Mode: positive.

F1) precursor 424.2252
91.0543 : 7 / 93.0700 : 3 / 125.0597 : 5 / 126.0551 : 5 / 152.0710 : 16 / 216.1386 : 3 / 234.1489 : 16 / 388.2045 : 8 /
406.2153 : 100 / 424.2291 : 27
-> Ion C23H35ClNO4+, likely [M+H]+ of C23H34ClNO4; structure open. It comes off at 5.7 min.
Peak assignments: 424.2291: C23H35ClNO4+ precursor | 406.2153: C23H33ClNO3+ | 388.2045: C23H31ClNO2+ | 234.1489: C14H20NO2+ | 152.0710: C8H10NO2+ | 126.0551: C6H8NO2+ | 125.0597: C7H9O2+ | 91.0543: C7H7+

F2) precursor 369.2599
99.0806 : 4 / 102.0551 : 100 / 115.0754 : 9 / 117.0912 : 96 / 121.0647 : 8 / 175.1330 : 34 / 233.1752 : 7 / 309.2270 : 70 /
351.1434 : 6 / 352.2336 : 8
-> Ion C16H37N2O7+, likely [M+NH4]+ of C16H33NO7; structure open. It comes off at 5.7 min.
Peak assignments: 352.2336: C16H34NO7+ | 309.2270: C15H33O6+ | 233.1752: C12H25O4+ | 175.1330: C9H19O3+ | 121.0647: C8H9O+ | 117.0912: C6H13O2+ | 115.0754: C6H11O2+ | 102.0551: C4H8NO2+ | 99.0806: C6H11O+

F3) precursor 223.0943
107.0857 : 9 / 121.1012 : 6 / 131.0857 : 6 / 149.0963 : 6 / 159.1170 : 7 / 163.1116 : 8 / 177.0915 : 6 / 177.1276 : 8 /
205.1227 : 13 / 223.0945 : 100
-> Ion C10H16NaO4+, likely [M+Na]+ of C10H16O4; structure open. It comes off at 5.8 min.
Peak assignments: 223.0945: C10H16NaO4+ precursor | 149.0963: C10H13O+ | 131.0857: C10H11+ | 121.1012: C9H13+ | 107.0857: C8H11+

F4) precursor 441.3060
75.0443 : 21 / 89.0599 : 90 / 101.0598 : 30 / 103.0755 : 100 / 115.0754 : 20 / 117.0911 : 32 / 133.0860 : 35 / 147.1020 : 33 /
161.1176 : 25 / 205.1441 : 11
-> Ion C21H45O9+, likely [M+H]+ of C21H44O9; structure open. Class: Organooxygen compounds. It comes off at 5.8 min.
Peak assignments: 205.1441: C10H21O4+ | 161.1176: C8H17O3+ | 147.1020: C7H15O3+ | 133.0860: C6H13O3+ | 117.0911: C6H13O2+ | 115.0754: C6H11O2+ | 103.0755: C5H11O2+ | 101.0598: C5H9O2+ | 89.0599: C4H9O2+ | 75.0443: C3H7O2+

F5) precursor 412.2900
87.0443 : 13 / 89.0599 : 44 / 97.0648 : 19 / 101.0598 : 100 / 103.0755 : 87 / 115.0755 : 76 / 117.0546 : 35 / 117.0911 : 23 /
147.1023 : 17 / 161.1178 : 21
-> Ion C19H42NO8+, likely [M+NH4]+ of C19H38O8; structure open. It comes off at 5.8 min.
Peak assignments: 161.1178: C8H17O3+ | 147.1023: C7H15O3+ | 117.0911: C6H13O2+ | 117.0546: C5H9O3+ | 115.0755: C6H11O2+ | 103.0755: C5H11O2+ | 101.0598: C5H9O2+ | 97.0648: C6H9O+ | 89.0599: C4H9O2+ | 87.0443: C4H7O2+

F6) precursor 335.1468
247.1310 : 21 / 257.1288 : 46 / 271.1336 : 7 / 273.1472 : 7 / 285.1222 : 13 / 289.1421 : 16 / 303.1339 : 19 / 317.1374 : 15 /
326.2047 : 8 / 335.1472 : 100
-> Ion C16H24NaO6+, likely [M+Na]+ of C16H24O6; structure open. It comes off at 5.9 min.

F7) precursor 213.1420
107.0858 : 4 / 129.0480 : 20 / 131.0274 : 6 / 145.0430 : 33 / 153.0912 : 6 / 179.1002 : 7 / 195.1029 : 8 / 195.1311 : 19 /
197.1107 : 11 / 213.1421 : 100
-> Precursor loses H2O to 195.1311. By mass alone: 107.0858 C8H11+. It comes off at 5.9 min.

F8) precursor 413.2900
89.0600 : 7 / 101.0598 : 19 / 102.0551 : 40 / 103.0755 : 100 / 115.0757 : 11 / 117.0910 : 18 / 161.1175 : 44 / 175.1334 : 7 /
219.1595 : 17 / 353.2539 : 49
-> Ion formula probably C23H41O6+. It comes off at 5.9 min.
Peak assignments: 219.1595: C11H23O4+ | 175.1334: C9H19O3+ | 161.1175: C8H17O3+ | 117.0910: C6H13O2+ | 115.0757: C6H11O2+ | 103.0755: C5H11O2+ | 101.0598: C5H9O2+

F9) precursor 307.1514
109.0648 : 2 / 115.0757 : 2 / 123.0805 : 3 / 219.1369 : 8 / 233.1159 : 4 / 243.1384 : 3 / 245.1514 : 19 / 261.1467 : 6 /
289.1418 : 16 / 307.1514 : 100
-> Ion C15H24NaO5+, likely [M+Na]+ of C15H24O5; structure open. It comes off at 5.9 min.
Peak assignments: 307.1514: C15H24NaO5+ precursor | 289.1418: C15H22NaO4+ | 261.1467: C14H22NaO3+ | 245.1514: C14H22NaO2+ | 233.1159: C12H18NaO3+ | 123.0805: C8H11O+ | 115.0757: C6H11O2+ | 109.0648: C7H9O+

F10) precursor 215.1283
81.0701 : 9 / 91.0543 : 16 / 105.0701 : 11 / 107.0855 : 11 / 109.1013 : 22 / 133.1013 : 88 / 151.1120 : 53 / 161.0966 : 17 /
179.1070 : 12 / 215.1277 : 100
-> Tentatively the lipid FA 11:2;O2 (C11H18O4, [M+H]+). It comes off at 6.0 min.
Peak assignments: 215.1277: C11H19O4+ precursor | 179.1070: C11H15O2+ | 161.0966: C11H13O+ | 151.1120: C10H15O+ | 133.1013: C10H13+ | 109.1013: C8H13+ | 107.0855: C8H11+ | 105.0701: C8H9+ | 91.0543: C7H7+ | 81.0701: C6H9+

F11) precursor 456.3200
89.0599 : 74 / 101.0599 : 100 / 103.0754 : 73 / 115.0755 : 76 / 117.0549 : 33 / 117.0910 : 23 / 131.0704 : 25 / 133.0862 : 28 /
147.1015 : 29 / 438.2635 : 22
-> By mass alone: 147.1015 C7H15O3+, 133.0862 C6H13O3+, 131.0704 C6H11O3+, 117.0910 C6H13O2+, 117.0549 C5H9O3+, 115.0755 C6H11O2+, 103.0754 C5H11O2+, 101.0599 C5H9O2+, 89.0599 C4H9O2+. It comes off at 6.0 min.

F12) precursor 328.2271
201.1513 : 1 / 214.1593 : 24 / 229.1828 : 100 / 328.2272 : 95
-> Ion formula probably C21H30NO2+. It comes off at 6.0 min.
Peak assignments: 328.2272: C21H30NO2+ precursor | 229.1828: C16H23N+• | 214.1593: C15H20N+

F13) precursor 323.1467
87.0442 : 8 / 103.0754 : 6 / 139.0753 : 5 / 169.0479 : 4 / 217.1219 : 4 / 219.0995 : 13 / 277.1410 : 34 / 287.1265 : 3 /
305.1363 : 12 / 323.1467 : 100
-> Ion formula probably C15H24NaO6+. This scan alone may not settle the call. It comes off at 6.0 min.
Peak assignments: 323.1467: C15H24NaO6+ precursor | 305.1363: C15H22NaO5+ | 277.1410: C14H22NaO4+ | 219.0995: C11H16NaO3+ | 217.1219: C14H17O2+ | 169.0479: C6H10NaO4+ | 139.0753: C8H11O2+ | 103.0754: C5H11O2+ | 87.0442: C4H7O2+

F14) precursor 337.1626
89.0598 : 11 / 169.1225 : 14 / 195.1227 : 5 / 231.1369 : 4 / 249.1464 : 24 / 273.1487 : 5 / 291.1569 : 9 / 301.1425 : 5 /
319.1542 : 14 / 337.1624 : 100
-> Ion C16H26NaO6+, likely [M+Na]+ of C16H26O6; structure open. It comes off at 6.0 min.
Peak assignments: 337.1624: C16H26NaO6+ precursor | 291.1569: C15H24NaO4+ | 249.1464: C13H22NaO3+ | 195.1227: C8H19O5+ | 169.1225: C10H17O2+ | 89.0598: C4H9O2+

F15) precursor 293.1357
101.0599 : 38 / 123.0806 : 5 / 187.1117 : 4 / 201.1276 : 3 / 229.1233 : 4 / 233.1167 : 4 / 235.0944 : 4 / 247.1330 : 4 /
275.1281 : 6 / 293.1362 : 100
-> Ion formula probably C14H22NaO5+. It comes off at 6.0 min.
Peak assignments: 293.1362: C14H22NaO5+ precursor | 235.0944: C11H16NaO4+ | 233.1167: C14H17O3+ | 201.1276: C14H17O+ | 187.1117: C13H15O+ | 123.0806: C8H11O+ | 101.0599: C5H9O2+

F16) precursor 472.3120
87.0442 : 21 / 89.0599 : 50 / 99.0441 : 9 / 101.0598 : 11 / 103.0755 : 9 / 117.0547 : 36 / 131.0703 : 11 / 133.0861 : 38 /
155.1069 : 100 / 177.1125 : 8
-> Ion C21H46NO10+, likely [M+NH4]+ of C21H42O10; structure open. It comes off at 6.0 min.
Peak assignments: 177.1125: C8H17O4+ | 155.1069: C9H15O2+ | 133.0861: C6H13O3+ | 131.0703: C6H11O3+ | 117.0547: C5H9O3+ | 103.0755: C5H11O2+ | 101.0598: C5H9O2+ | 99.0441: C5H7O2+ | 89.0599: C4H9O2+ | 87.0442: C4H7O2+

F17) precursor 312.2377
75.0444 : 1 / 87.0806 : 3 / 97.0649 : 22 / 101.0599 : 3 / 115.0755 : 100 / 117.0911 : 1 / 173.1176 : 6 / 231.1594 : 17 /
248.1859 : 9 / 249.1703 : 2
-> By mass alone: 97.0649 C6H9O+. It comes off at 6.1 min.

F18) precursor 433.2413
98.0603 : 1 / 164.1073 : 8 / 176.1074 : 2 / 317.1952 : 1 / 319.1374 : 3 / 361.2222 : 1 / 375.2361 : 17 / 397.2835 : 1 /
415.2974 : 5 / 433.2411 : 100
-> Ion C19H38NaO9+, likely [M+Na]+ of C19H38O9; structure open. Class: Carboxylic acids and derivatives. This scan alone may not settle the call. It comes off at 6.1 min.
Structure candidates for C19H38O9 [M+Na]+, most likely first: 29% CCCCOCCOCCOCCOCCOCCOCCOCCC(=O)O | 8% CCC(C)COCCOCCOCCOCCOCCOCCOCC(=O)O | 63% something else
Peak assignments: 433.2411: C19H38NaO9+ precursor | 375.2361: C17H36NaO7+ | 361.2222: C18H33O7+ | 319.1374: C12H24NaO8+ | 317.1952: C16H29O6+

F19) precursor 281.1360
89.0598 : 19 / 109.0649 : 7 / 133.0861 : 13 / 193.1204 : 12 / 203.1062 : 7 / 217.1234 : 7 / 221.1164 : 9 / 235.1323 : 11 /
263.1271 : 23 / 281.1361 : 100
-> Ion C13H22NaO5+, likely [M+Na]+ of C13H22O5; structure open. This scan alone may not settle the call. It comes off at 6.1 min.
Peak assignments: 281.1361: C13H22NaO5+ precursor | 203.1062: C13H15O2+ | 193.1204: C10H18NaO2+ | 133.0861: C6H13O3+ | 109.0649: C7H9O+ | 89.0598: C4H9O2+

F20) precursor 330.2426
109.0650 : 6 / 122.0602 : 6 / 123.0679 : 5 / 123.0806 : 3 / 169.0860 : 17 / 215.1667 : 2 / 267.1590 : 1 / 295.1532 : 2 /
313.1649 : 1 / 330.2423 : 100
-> By mass alone: 123.0806 C8H11O+, 122.0602 C7H8NO+, 109.0650 C7H9O+. It comes off at 6.1 min.

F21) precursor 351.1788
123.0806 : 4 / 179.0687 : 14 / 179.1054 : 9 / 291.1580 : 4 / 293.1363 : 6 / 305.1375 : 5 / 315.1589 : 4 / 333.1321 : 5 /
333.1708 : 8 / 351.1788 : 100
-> Ion formula probably C19H27O6+. This scan alone may not settle the call. It comes off at 6.1 min.
Peak assignments: 351.1788: C19H27O6+ precursor | 333.1708: C19H25O5+ | 315.1589: C19H23O4+ | 305.1375: C17H21O5+ | 123.0806: C8H11O+

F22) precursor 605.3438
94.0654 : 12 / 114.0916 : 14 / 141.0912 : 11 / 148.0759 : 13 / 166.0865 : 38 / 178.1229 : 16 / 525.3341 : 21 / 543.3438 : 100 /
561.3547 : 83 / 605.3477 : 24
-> Ion formula probably C32H49N2O9+. It comes off at 6.2 min.
Peak assignments: 605.3477: C32H49N2O9+ precursor | 561.3547: C31H49N2O7+ | 543.3438: C31H47N2O6+ | 525.3341: C31H45N2O5+ | 178.1229: C11H16NO+ | 166.0865: C9H12NO2+ | 148.0759: C9H10NO+ | 141.0912: C8H13O2+ | 114.0916: C6H12NO+ | 94.0654: C6H8N+

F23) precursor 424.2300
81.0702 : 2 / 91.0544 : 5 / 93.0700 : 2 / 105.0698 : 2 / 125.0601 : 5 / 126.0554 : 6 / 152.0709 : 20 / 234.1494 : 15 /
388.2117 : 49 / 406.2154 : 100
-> By mass alone: 152.0709 C8H10NO2+, 126.0554 C6H8NO2+, 91.0544 C7H7+. It comes off at 6.2 min.

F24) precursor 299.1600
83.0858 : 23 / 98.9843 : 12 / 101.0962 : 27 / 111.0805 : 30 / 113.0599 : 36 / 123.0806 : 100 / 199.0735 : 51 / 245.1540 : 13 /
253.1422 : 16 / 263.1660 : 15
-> By mass alone: 123.0806 C8H11O+, 113.0599 C6H9O2+, 111.0805 C7H11O+, 101.0962 C6H13O+, 83.0858 C6H11+. It comes off at 6.2 min.

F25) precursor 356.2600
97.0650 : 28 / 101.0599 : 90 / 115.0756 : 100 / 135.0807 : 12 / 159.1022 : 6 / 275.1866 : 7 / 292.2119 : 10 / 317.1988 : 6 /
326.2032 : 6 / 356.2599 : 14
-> By mass alone: 135.0807 C9H11O+, 115.0756 C6H11O2+, 101.0599 C5H9O2+, 97.0650 C6H9O+. Candidate ion formulas, none certain: C23H34NO2+ (64% of fragment height). It comes off at 6.2 min.

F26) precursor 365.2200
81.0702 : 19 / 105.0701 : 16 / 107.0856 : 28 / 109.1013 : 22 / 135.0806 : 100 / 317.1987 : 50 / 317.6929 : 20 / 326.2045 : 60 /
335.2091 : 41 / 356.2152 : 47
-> Precursor loses CH2O to 335.2091. By mass alone: 135.0806 C9H11O+, 109.1013 C8H13+, 107.0856 C8H11+, 105.0701 C8H9+, 81.0702 C6H9+. It comes off at 6.2 min.

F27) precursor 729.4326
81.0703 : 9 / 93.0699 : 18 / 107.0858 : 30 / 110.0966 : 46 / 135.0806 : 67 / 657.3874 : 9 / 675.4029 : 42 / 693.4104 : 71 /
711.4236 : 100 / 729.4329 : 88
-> Ion C40H61N2O10+, likely [M+H]+ of C40H60N2O10; structure open. It comes off at 6.2 min.
Peak assignments: 729.4329: C40H61N2O10+ precursor | 711.4236: C40H59N2O9+ | 693.4104: C40H57N2O8+ | 675.4029: C40H55N2O7+ | 135.0806: C9H11O+ | 110.0966: C7H12N+ | 107.0858: C8H11+ | 93.0699: C7H9+ | 81.0703: C6H9+

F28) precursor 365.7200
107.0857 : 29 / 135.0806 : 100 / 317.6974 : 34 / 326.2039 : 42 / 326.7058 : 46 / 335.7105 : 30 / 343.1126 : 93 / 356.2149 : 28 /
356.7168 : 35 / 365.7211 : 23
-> Precursor loses CH2O to 335.7105. By mass alone: 135.0806 C9H11O+, 107.0857 C8H11+. It comes off at 6.3 min.

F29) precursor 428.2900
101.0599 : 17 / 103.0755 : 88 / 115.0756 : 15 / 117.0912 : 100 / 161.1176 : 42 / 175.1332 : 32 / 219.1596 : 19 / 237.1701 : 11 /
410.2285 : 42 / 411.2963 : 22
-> By mass alone: 161.1176 C8H17O3+, 117.0912 C6H13O2+, 115.0756 C6H11O2+, 103.0755 C5H11O2+, 101.0599 C5H9O2+. It comes off at 6.3 min.

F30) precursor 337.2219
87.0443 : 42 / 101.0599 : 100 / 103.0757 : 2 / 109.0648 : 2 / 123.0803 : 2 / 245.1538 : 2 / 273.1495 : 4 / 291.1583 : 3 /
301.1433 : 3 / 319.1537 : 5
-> Ion formula probably C16H33O7+. Another ion of the same compound would help confirm this. It comes off at 6.3 min.
Peak assignments: 101.0599: C5H9O2+ | 87.0443: C4H7O2+

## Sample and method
Species: Pseudo-nitzschia subpacifica
Mass spectrometer: Q-Exactive
Study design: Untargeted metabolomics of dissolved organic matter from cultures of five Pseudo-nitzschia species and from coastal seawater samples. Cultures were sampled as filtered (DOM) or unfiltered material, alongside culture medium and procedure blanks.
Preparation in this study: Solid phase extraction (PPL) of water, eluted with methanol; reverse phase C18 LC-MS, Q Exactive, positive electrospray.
Material: culture dissolved organic matter
Extract: filtered (DOM)
Study: Pseudonitzschia Metabolomes
Tags: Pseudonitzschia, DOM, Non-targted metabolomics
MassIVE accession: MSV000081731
